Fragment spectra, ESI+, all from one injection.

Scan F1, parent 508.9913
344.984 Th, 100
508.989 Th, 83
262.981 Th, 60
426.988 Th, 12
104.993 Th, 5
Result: Likely inorganic or metal-containing ion. RT 0.4 min.

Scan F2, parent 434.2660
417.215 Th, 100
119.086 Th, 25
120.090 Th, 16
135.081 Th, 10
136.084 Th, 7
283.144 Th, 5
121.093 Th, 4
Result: By mass alone: 135.081 C9H11O+, 119.086 C9H11+. No confident formula. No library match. RT 0.6 min.

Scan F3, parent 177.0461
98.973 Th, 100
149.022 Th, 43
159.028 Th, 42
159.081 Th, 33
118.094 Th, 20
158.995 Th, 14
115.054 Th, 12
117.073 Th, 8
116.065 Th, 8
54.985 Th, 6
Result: Likely metal adduct ion. RT 1.0 min.

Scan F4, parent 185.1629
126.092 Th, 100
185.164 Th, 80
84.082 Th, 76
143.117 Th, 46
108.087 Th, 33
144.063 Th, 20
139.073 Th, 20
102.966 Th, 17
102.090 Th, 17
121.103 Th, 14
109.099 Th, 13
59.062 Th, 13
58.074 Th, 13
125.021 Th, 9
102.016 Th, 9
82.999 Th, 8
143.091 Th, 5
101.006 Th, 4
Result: Mass differences fit C3H6 to 143.117. No confident formula. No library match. RT 1.0 min.

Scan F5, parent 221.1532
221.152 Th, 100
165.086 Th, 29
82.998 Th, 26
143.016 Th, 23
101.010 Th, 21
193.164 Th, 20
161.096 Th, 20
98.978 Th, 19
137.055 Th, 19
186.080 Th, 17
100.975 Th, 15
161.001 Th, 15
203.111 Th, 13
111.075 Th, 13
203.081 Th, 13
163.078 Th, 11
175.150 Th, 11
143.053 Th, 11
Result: Tentative composition C14H21O2+. Much of the strong signal is not assigned to this ion. RT 1.2 min.

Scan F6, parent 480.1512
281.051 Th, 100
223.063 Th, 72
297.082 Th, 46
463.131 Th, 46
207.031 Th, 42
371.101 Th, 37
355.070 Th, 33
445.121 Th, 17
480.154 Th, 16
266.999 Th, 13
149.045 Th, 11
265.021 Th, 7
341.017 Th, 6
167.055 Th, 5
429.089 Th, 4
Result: No confident formula. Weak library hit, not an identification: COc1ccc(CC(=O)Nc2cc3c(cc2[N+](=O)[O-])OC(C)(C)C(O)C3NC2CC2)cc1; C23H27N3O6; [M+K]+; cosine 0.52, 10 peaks. RT 2.1 min.

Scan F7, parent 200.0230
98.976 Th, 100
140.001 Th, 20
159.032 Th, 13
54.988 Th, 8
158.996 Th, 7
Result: Probably not a sample metabolite as such: calcium adduct ion, CaC6H10NO4+. RT 2.7 min.

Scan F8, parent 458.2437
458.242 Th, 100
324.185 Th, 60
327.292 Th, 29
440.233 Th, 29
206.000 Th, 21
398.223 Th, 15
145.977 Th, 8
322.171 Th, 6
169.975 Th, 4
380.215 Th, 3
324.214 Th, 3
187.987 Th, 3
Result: Mass differences fit H2O to 440.233, C2H4O2 to 398.223. No confident formula. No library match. RT 3.2 min.

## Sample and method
Source given for the study: Homo sapiens
Study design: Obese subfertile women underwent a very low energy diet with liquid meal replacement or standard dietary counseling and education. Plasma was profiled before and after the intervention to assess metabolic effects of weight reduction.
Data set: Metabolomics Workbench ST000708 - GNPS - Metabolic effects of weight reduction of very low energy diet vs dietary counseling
